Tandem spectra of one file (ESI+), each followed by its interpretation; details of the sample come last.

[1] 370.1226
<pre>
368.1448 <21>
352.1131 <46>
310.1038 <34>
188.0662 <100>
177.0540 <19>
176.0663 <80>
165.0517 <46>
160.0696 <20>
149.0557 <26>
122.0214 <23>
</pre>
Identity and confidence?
Losses from the precursor: H2O to 352.1131, C2H4O2 to 310.1038. No confident formula. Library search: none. It comes off at 3.8 min.

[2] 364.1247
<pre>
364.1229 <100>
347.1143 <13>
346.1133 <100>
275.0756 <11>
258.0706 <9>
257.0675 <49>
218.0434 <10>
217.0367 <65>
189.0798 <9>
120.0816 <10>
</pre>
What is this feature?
Losses from the precursor: H2O to 346.1133. No confident formula. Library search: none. It comes off at 3.9 min.

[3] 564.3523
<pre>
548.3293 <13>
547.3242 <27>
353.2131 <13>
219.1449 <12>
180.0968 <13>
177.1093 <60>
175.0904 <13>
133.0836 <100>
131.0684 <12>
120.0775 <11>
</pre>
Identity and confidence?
Tentative composition C24H54NO13+. A better scan would help confirm this. Much of the strong signal is not assigned to this ion. It comes off at 4.0 min.

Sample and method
Organism: Homo sapiens
Mass spectrometer: maXis
Study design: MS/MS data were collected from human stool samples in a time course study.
Method: maXis instrument, MS/MS
Material: stool
Study: Human Stool Study from Human Stool
Accession: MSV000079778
